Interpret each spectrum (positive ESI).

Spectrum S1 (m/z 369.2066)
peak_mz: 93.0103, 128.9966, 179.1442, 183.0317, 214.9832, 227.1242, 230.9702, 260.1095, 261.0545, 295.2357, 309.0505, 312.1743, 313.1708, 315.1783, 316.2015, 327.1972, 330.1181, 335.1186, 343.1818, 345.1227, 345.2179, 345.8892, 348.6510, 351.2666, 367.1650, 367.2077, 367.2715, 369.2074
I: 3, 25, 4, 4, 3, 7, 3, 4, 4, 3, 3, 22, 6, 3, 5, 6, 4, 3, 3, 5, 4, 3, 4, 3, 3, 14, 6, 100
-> Tentative composition C18H34NaO4S+. This ion alone may not settle the call. RT = 388 s

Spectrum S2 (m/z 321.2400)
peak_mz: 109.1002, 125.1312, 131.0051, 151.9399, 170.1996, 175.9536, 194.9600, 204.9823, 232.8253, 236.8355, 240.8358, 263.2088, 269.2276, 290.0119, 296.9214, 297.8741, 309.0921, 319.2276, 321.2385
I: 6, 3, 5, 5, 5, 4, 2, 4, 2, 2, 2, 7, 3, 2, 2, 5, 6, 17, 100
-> The ion is C18H34NaO3+. This ion alone may not settle the call. RT = 388 s

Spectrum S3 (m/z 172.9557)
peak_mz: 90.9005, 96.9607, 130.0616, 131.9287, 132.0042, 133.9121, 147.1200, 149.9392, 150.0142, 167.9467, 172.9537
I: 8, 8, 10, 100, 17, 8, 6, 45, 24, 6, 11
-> Reads as inorganic or metal-containing ion. (p = 0.80). RT = 389 s

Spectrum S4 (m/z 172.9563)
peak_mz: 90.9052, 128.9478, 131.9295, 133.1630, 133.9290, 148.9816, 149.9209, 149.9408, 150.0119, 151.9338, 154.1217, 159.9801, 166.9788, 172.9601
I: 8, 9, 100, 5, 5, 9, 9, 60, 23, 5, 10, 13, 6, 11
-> Reads as inorganic or metal-containing ion. (p = 0.80). RT = 389 s

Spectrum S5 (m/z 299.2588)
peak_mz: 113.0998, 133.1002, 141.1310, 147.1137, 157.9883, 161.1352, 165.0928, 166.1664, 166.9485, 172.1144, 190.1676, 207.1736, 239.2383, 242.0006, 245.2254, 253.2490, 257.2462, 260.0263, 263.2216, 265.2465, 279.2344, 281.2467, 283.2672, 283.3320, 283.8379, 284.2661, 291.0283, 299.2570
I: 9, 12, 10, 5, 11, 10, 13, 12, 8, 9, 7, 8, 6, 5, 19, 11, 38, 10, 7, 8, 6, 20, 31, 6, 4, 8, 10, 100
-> C18H35O3+; most likely C18H34O3 as [M+H]+. No structure assigned. RT = 391 s

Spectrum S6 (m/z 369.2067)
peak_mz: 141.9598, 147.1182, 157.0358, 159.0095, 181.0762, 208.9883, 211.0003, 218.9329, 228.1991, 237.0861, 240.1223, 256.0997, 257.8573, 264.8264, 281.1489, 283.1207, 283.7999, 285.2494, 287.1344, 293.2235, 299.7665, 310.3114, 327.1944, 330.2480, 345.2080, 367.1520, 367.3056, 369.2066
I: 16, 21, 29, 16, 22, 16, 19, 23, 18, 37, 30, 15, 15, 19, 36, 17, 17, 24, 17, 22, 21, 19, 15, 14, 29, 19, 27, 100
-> Tentative composition C18H34NaO4S+. This ion alone may not settle the call. Much of the strong signal is not assigned to this ion. RT = 391 s

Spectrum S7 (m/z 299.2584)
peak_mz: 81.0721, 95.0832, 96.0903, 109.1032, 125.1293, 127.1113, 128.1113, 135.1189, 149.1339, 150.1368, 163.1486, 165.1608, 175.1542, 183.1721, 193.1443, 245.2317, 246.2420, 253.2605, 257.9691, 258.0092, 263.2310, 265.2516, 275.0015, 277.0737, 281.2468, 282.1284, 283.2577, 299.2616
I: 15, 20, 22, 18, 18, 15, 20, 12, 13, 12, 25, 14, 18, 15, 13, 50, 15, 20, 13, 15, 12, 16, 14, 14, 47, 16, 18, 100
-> Mass differences fit H2O to 281.2468. RT = 392 s

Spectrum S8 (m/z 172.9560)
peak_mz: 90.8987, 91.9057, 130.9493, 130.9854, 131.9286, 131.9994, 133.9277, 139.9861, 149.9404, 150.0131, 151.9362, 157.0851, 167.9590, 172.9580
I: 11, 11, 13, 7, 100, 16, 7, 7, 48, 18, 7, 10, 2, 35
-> Reads as inorganic or metal-containing ion. (p = 0.80). RT = 394 s

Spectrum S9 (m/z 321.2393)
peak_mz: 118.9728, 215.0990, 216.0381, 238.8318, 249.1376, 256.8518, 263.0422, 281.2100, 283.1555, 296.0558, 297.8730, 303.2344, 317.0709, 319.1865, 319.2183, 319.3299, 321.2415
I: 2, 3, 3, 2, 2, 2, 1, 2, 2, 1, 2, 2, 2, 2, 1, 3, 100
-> The ion is C18H34NaO3+. This ion alone may not settle the call. RT = 395 s

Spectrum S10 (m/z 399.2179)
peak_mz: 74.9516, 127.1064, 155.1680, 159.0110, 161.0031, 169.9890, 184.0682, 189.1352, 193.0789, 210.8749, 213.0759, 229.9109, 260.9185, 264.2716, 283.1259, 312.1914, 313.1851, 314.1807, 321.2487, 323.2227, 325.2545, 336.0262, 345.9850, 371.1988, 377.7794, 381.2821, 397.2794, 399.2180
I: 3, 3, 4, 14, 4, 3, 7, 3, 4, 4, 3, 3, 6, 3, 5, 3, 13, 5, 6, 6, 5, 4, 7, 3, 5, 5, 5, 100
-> Tentative composition C24H31O5+. A better scan would help confirm this. RT = 396 s

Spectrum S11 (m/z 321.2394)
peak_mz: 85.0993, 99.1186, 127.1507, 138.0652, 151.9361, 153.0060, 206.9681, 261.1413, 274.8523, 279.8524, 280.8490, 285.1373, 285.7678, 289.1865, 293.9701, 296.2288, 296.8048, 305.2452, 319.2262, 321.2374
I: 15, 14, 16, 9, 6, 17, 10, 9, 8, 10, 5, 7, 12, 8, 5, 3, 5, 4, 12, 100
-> The ion is C18H34NaO3+. This ion alone may not settle the call. RT = 396 s

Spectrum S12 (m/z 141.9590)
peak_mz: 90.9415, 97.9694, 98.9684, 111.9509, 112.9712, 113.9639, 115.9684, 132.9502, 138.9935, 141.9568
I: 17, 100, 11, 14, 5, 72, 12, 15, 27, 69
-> Reads as inorganic or metal-containing ion. (p = 0.80). RT = 397 s

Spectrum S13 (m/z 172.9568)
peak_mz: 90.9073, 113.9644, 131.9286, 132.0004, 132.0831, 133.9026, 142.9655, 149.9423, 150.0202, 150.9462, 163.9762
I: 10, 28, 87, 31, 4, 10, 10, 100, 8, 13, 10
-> Reads as inorganic or metal-containing ion. (p = 0.80). RT = 397 s

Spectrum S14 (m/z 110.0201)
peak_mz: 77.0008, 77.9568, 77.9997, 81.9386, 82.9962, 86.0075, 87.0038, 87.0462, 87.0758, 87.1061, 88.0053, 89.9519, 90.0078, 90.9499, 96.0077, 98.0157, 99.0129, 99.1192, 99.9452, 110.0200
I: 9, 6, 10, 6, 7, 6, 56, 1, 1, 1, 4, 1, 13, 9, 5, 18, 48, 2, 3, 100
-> Likely magnesium adduct ion: MgC2H7O2Na+. A better scan would help confirm this. (p = 0.73). RT = 398 s

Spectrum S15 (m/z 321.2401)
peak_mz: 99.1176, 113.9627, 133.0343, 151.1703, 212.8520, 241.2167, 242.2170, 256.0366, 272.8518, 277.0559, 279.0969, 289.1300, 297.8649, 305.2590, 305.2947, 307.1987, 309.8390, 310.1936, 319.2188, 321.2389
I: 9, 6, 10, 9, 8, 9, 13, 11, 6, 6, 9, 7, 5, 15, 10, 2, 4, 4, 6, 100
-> Tentative composition C18H34NaO3+. This ion alone may not settle the call. RT = 399 s

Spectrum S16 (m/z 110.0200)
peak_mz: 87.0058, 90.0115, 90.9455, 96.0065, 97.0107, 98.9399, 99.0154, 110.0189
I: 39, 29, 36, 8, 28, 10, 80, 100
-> Likely magnesium adduct ion: MgC2H7O2Na+. A better scan would help confirm this. (p = 0.77). RT = 400 s

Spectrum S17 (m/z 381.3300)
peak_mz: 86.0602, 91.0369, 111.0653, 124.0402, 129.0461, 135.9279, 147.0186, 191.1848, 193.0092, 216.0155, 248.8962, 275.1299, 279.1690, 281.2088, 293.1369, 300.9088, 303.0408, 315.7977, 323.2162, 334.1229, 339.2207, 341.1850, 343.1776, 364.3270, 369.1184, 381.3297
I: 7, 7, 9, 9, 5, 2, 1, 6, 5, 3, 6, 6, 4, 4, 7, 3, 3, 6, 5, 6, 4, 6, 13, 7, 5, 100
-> Unknown. RT = 401 s

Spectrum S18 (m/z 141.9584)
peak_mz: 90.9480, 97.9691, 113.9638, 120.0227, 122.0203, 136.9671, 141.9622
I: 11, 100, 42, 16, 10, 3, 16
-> Reads as inorganic or metal-containing ion. (p = 0.80). RT = 404 s

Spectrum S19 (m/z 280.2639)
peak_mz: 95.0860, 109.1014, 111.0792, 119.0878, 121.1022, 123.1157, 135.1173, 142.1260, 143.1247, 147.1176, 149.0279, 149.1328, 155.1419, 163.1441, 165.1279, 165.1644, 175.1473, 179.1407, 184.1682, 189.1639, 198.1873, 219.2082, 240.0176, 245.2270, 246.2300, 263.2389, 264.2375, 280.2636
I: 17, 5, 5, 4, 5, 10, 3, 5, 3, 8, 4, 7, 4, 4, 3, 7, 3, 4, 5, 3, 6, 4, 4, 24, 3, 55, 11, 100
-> Assigned ions: 245.2270 C18H29+, 123.1157 C9H15+, 95.0860 C7H11+. The ion is C18H34NO+. (p = 1.00). RT = 405 s

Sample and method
Organism: Homo sapiens
Acquired on: maXis
Preparation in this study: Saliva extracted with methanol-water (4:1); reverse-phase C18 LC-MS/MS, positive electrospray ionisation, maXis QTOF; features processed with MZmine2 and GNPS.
Material: saliva
Clinical group: severe dental caries
Method: C18 reverse phase, ESI positive, maXis
Dentition stage: Primary
Extract: methanol-water (4:1)
Data set: Children Saliva
